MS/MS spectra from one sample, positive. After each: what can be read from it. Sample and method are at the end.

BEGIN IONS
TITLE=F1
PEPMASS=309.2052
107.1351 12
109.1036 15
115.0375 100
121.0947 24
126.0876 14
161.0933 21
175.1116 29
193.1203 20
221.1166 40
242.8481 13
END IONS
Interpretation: Ion formula probably C18H29O4+. Elutes at 598 s.
Possible structures for C18H28O4 [M+H]+ (probability): 30% 5-O-Methylembelin, CCCCCCCCCCCC1=C(O)C(=O)C=C(OC)C1=O | 7% CCC(C)(C)C(=O)OC12CC3CC(C)(CC(C)(C1)OC3=O)C2 | 4% CCC(C)(C)C(=O)OC12CC3CC(C)(C1)CC(C)(C2)C(=O)O3 | 59% something else
Peak assignments: m/z 221.1166 C13H17O3+ | m/z 193.1203 C12H17O2+ | m/z 175.1116 C12H15O+ | m/z 161.0933 C11H13O+ | m/z 115.0375 C5H7O3+

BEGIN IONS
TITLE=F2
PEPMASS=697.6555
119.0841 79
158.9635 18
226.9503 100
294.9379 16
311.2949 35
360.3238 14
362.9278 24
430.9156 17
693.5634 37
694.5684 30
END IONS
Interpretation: Ion formula C44H86N2NaO2+; adduct and structure open. This scan alone may not settle the call. Some main peaks are unassigned, so the spectrum may be mixed. Elutes at 861 s.

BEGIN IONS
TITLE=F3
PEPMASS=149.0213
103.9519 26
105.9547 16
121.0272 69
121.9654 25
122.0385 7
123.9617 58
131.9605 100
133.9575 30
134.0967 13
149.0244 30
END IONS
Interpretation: Reads as inorganic or metal-containing ion. Elutes at 854 s.

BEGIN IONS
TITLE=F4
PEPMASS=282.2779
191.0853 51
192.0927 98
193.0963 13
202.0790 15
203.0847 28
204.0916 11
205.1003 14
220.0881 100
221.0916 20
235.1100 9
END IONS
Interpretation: Ion formula probably C18H36NO+. This scan alone may not settle the call. Some main peaks are unassigned, so the spectrum may be mixed. Elutes at 611 s.

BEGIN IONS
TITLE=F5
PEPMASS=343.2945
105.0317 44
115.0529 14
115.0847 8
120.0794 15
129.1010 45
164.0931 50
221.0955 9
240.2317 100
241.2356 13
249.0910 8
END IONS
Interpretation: Ion formula probably C19H39N2O3+. Elutes at 483 s.
Peak assignments: m/z 240.2317 C15H30NO+ | m/z 120.0794 C8H10N+ | m/z 115.0847 C5H11N2O+ | m/z 115.0529 C9H7+ | m/z 105.0317 C7H5O+

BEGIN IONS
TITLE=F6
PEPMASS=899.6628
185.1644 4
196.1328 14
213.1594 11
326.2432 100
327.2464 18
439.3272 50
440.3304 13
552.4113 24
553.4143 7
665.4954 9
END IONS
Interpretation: Tentatively CNC(C(=O)NC(C(=O)N(C)C(C(=O)N(C)C(C(=O)N(C)C(C(=O)N(C)C(C(=O)N(C)C(C(=O)NCCc1ccccc1)C(C)C)C(C)C)C(C)C)C(C)C)C(C)C)C(C)C)C(C)C or a related isomer (C49H86N8O7, [M+H]+). Elutes at 553 s.
Possible structures for C49H86N8O7 [M+H]+ (probability): 64% CNC(C(=O)NC(C(=O)N(C)C(C(=O)N(C)C(C(=O)N(C)C(C(=O)N(C)C(C(=O)N(C)C(C(=O)NCCc1ccccc1)C(C)C)C(C)C)C(C)C)C(C)C)C(C)C)C(C)C)C(C)C | 36% something else
Peak assignments: m/z 196.1328 C11H18NO2+

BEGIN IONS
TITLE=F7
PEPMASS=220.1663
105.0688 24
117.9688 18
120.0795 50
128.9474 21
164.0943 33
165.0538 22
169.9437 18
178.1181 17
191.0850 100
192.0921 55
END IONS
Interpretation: Ion formula probably C14H22NO+. This scan alone may not settle the call. Some main peaks are unassigned, so the spectrum may be mixed. Elutes at 481 s.

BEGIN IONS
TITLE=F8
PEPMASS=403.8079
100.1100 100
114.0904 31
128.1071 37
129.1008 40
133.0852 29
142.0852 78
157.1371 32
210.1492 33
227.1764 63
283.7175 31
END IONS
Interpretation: Fragments with one fitting formula: 100.1100 C6H14N+. Elutes at 587 s.

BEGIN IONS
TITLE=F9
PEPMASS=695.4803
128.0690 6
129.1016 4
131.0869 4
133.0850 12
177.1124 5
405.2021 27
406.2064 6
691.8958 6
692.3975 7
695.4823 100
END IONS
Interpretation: Ion C37H64N6NaO5+, likely [M+Na]+ of C37H64N6O5; structure open. Class: Carboxylic acids and derivatives. Another ion of the same compound would help confirm this. Elutes at 481 s.
Peak assignments: m/z 695.4823 precursor | m/z 405.2021 C24H30NaO4+ | m/z 128.0690 C6H10NO2+

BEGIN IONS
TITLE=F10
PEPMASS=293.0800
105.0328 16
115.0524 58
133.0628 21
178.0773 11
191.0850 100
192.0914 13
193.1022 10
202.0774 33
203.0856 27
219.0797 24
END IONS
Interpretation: Ion formula C18H13O4+; adduct and structure open. This scan alone may not settle the call. Elutes at 527 s.
Peak assignments: m/z 219.0797 C16H11O+ | m/z 203.0856 C16H11+ | m/z 191.0850 C15H11+ | m/z 115.0524 C9H7+ | m/z 105.0328 C7H5O+

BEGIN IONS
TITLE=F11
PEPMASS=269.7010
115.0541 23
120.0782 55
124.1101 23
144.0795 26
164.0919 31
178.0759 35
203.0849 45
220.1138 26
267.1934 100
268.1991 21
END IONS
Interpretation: No confident match or formula. Elutes at 472 s.

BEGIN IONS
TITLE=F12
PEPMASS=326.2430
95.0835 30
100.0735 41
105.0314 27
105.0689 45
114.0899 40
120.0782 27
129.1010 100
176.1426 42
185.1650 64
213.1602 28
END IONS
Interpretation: Tentative formulas, best first: C17H32N3O3+ (85% of fragment height). Elutes at 500 s.

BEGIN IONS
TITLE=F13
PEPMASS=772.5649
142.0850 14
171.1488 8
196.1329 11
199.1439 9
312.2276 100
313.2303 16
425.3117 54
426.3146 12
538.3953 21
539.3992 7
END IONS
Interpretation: Ion formula probably C42H74N7O6+. Elutes at 509 s.
Peak assignments: m/z 199.1439 C10H19N2O2+ | m/z 196.1329 C11H18NO2+ | m/z 171.1488 C9H19N2O+ | m/z 142.0850 C7H12NO2+

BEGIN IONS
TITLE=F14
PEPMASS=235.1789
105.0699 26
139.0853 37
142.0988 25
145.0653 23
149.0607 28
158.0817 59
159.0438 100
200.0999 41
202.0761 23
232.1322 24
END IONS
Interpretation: No confident match or formula. Elutes at 480 s.

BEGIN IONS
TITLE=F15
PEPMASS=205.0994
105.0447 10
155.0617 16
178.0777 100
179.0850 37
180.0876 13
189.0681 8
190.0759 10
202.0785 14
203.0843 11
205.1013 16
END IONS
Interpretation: Ion formula probably C16H13+. This scan alone may not settle the call. Elutes at 511 s.
Peak assignments: m/z 205.1013 precursor | m/z 189.0681 C15H9+ | m/z 179.0850 C14H11+

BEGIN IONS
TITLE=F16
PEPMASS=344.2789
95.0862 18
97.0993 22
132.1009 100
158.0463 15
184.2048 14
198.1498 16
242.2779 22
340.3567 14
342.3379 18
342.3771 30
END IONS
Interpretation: Ion formula probably C19H38NO4+. Elutes at 601 s.

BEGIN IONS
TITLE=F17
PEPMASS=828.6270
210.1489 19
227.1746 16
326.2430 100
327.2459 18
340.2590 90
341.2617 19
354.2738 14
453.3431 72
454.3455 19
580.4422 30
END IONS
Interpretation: Ion formula probably C46H82N7O6+. Elutes at 576 s.
Peak assignments: m/z 227.1746 C12H23N2O2+ | m/z 210.1489 C12H20NO2+

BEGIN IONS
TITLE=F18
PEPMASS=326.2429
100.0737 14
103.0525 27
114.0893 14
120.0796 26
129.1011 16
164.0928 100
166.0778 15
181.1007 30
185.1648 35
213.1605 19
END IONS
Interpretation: Tentative formulas, best first: C17H32N3O3+ (82% of fragment height). Elutes at 478 s.

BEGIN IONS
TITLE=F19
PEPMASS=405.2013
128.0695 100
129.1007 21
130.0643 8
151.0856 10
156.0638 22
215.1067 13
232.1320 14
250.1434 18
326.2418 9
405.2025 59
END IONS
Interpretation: Ion C21H29N2O6+, likely [M+H]+ of C21H28N2O6; structure open. Elutes at 498 s.
Possible structures for C21H28N2O6 [M+H]+ (probability): 14% CC(C)CC(NC(=O)C(O)C(=O)C1CCCN1)C1Cc2cccc(O)c2C(=O)O1 (in silico) | 86% something else
Peak assignments: m/z 405.2025 precursor | m/z 250.1434 C14H20NO3+ | m/z 232.1320 C14H18NO2+ | m/z 215.1067 C14H15O2+ | m/z 156.0638 C7H10NO3+ | m/z 151.0856 C8H11N2O+ | m/z 130.0643 C9H8N+ | m/z 128.0695 C6H10NO2+

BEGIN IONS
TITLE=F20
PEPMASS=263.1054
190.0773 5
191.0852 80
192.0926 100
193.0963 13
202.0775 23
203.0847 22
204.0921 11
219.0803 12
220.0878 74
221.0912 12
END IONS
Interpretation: Losses from the precursor: C2H4O2 to 203.0847. Tentative formulas, best first: C18H15O2+ (84% of fragment height). Under C18H15O2+: peaks explained: 219.0803 C16H11O+, 203.0847 C16H11+, 191.0852 C15H11+. Elutes at 562 s.

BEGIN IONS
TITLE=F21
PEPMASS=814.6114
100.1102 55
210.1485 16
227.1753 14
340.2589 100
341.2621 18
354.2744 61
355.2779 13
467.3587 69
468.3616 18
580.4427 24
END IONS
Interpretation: Ion formula probably C45H80N7O6+. Elutes at 547 s.
Peak assignments: m/z 210.1485 C12H20NO2+ | m/z 100.1102 C6H14N+

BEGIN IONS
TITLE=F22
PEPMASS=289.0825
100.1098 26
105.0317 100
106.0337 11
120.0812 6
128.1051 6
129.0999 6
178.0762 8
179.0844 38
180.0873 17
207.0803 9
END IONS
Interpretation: Ion C17H14NaO3+, likely [M+Na]+ of C17H14O3; structure open. Another ion of the same compound would help confirm this. Elutes at 512 s.
Peak assignments: m/z 207.0803 C15H11O+ | m/z 179.0844 C14H11+

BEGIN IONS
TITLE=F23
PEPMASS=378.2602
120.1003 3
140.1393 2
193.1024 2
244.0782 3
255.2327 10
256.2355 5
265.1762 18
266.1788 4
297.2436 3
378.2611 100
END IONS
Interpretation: Ion formula C20H37NNaO4+; adduct and structure open. Another ion of the same compound would help confirm this. Elutes at 601 s.

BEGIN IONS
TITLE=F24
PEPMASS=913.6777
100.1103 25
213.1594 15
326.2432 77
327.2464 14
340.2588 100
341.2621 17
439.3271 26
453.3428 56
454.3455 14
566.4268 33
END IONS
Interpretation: Ion C50H89N8O7+, likely [M+H]+ of C50H88N8O7; structure open. Elutes at 568 s.
Possible structures for C50H88N8O7 [M+H]+ (probability): 13% CC(C)C(NC(=O)C(C(C)C)N(C)C)C(=O)N(C)C(C(=O)N(C)C(C(=O)N(C)C(C(=O)N(C)C(C(=O)N(C)C(C(=O)NCCc1ccccc1)C(C)C)C(C)C)C(C)C)C(C)C)C(C)C (in silico) | 7% CNC(CC(C)C)C(=O)N(C)C(C(=O)NC(C(=O)N(C)C(C(=O)N(C)C(C(=O)N(C)C(C(=O)N(C)C(C(=O)NCCc1ccccc1)C(C)C)C(C)C)C(C)C)C(C)C)C(C)C)C(C)C | 80% something else
Peak assignments: m/z 100.1103 C6H14N+

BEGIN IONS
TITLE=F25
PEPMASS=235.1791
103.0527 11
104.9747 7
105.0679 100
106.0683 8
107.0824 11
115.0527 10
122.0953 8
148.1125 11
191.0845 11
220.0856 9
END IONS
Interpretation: Tentative formulas, best first: C14H23N2O+ (44% of fragment height). Elutes at 514 s.

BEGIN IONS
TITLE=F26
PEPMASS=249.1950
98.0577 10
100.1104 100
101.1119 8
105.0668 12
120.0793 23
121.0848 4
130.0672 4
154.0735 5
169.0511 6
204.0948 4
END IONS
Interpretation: Ion C15H25N2O+, likely [M+H]+ of C15H24N2O; structure open. Elutes at 538 s.
Peak assignments: m/z 120.0793 C8H10N+ | m/z 100.1104 C6H14N+ | m/z 98.0577 C5H8NO+

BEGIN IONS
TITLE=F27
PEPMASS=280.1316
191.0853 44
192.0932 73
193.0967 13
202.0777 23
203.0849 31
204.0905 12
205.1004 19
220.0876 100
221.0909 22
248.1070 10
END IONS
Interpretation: Reads as calcium adduct ion (CaC12H25O3Na+). Elutes at 484 s.

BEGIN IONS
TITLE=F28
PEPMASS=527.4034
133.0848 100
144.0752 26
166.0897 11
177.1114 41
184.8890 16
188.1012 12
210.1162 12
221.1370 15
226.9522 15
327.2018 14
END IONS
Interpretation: No annotation. Elutes at 867 s.

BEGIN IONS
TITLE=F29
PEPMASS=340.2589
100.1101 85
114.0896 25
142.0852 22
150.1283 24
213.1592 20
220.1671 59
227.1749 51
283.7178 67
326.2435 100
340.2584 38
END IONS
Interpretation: Fragments with one fitting formula: 100.1101 C6H14N+. Elutes at 535 s.

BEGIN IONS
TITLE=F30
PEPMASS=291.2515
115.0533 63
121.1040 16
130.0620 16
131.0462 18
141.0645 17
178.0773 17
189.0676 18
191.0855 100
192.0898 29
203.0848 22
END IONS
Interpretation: Unknown. Elutes at 612 s.

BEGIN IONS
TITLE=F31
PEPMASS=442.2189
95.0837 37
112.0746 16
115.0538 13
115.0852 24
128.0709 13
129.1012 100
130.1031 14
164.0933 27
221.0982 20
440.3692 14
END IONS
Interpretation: Fragments with one fitting formula: 128.0709 C6H10NO2+, 115.0852 C5H11N2O+. Elutes at 490 s.

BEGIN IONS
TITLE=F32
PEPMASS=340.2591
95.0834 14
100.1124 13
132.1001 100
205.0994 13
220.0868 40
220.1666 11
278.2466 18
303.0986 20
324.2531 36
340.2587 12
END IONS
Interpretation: Fragments with one fitting formula: 100.1124 C6H14N+. Elutes at 571 s.

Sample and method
Sample origin: Xenorhabdus
Acquired on: impact
Preparation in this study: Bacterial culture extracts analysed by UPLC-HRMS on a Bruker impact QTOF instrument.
Dataset: Xenorhabdus Photorhabdus GoetheUni
Tags: Xenorhabdus, Photorhabus
Repository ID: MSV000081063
